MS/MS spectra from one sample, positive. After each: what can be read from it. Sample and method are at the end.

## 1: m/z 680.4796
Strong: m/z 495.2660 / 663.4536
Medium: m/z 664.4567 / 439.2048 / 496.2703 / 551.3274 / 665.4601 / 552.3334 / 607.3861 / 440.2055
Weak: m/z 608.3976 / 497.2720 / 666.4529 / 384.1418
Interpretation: Likely Tris(2,4-di-tert-butylphenyl)phosphate, CC(C)(C)c1ccc(OP(=O)(Oc2ccc(C(C)(C)C)cc2C(C)(C)C)Oc2ccc(C(C)(C)C)cc2C(C)(C)C)c(C(C)(C)C)c1 (C42H63O4P, [M+NH4]+). Estimated probability 0.83. It comes off at 11.3 min.
Fragment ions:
- 439.2048 C26H32O4P+
- 495.2660 C30H40O4P+
- 551.3274 C34H48O4P+
- 552.3334 C34H49O4P+•
- 663.4536 C42H64O4P+ (loss of NH3)
- 664.4567 C42H65O4P+•
Possible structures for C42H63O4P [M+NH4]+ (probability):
- Tris(2,4-di-tert-butylphenyl)phosphate, CC(C)(C)c1ccc(OP(=O)(Oc2ccc(C(C)(C)C)cc2C(C)(C)C)Oc2ccc(C(C)(C)C)cc2C(C)(C)C)c(C(C)(C)C)c1 83%
- other 17%

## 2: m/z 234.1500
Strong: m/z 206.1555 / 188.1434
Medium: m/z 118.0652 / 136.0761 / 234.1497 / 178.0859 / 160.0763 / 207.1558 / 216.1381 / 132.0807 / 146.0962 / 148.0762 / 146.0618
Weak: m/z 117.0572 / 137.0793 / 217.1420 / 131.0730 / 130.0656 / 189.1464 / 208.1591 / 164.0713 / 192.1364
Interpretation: Composition C14H20NO2+; not identified further. Estimated probability 1.00. It comes off at 3.3 min.
Fragment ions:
- 118.0652 C8H8N+
- 130.0656 C9H8N+
- 132.0807 C9H10N+
- 136.0761 C8H10NO+ (loss of C6H10O)
- 146.0962 C10H12N+ (loss of C4H8O2)
- 148.0762 C9H10NO+ (loss of C5H10O)
- 160.0763 C10H10NO+ (loss of C4H10O)
- 164.0713 C9H10NO2+ (loss of C5H10)
- 178.0859 C10H12NO2+ (loss of C4H8)
- 188.1434 C13H18N+ (loss of CH2O2)
- 216.1381 C14H18NO+ (loss of H2O)
- 234.1497 C14H20NO2+ precursor

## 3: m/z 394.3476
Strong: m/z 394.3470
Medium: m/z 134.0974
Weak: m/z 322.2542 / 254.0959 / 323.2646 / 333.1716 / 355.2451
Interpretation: Tentatively DODPA, CC(C)(C)CC(C)(C)c1ccc(Nc2ccc(C(C)(C)CC(C)(C)C)cc2)cc1 (C28H43N, [M+H]+). A better scan would help confirm this. Estimated probability 0.67. It comes off at 11.0 min.
Fragment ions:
- 134.0974 C9H12N+
- 322.2542 C23H32N+ (loss of C5H12)
- 394.3470 C28H44N+ precursor
Possible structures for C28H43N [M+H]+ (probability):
- DODPA, CC(C)(C)CC(C)(C)c1ccc(Nc2ccc(C(C)(C)CC(C)(C)C)cc2)cc1 67%
- other 33%

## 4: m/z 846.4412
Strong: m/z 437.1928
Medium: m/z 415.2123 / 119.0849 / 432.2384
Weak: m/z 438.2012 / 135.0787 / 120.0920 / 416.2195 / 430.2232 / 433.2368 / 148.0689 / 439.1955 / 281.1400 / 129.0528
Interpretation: Tentative composition C48H64NO12+. This ion alone may not settle the call. Estimated probability 0.72. It comes off at 3.9 min.
Fragment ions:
- 119.0849 C9H11+
- 281.1400 C15H21O5+
- 415.2123 C24H31O6+
- 430.2232 C24H32NO6+
- 432.2384 C24H34NO6+
- 433.2368 C28H33O4+
- 437.1928 C26H29O6+

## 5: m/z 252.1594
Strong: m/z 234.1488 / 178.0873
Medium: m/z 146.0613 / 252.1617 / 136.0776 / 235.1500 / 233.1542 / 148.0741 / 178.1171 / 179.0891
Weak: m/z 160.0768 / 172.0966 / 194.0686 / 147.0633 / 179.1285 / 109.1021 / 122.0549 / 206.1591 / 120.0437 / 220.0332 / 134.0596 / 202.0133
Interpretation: Ion C14H22NO3+, likely [M+H]+ of C14H21NO3; structure open. Estimated probability 0.85. It comes off at 3.4 min.
Fragment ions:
- 109.1021 C8H13+
- 120.0437 C7H6NO+
- 134.0596 C8H8NO+
- 172.0966 C8H14NO3+ (loss of C6H8)
- 178.0873 C10H12NO2+ (loss of C4H10O)
- 234.1488 C14H20NO2+ (loss of H2O)
- 252.1617 C14H22NO3+ precursor

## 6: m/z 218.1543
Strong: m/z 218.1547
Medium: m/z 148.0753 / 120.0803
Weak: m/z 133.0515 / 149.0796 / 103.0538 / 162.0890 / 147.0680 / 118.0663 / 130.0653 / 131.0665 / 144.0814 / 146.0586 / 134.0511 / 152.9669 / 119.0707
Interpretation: Ion C14H20NO+, likely [M+H]+ of C14H19NO; structure open. Estimated probability 0.85. It comes off at 4.2 min.
Fragment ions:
- 103.0538 C8H7+
- 120.0803 C8H10N+ (loss of C6H10O)
- 130.0653 C9H8N+ (loss of C5H12O)
- 133.0515 C8H7NO+•
- 144.0814 C10H10N+ (loss of C4H10O)
- 147.0680 C9H9NO+•
- 148.0753 C9H10NO+ (loss of C5H10)
- 218.1547 C14H20NO+ precursor

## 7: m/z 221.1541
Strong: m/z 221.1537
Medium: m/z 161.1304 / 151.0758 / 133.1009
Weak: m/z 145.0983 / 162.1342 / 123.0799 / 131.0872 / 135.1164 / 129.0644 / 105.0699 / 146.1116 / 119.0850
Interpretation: Tentative composition C14H21O2+. Possibly formed in the source. It comes off at 3.9 min.

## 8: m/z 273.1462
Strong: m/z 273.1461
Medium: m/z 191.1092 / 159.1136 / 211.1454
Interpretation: Composition C15H22NaO3+; not identified further. Estimated probability 0.93. It comes off at 3.3 min.

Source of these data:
Source: Cyanobacteria
Mass spectrometer: maXis
Data set: Cyanobacteria Plate 32 33 34
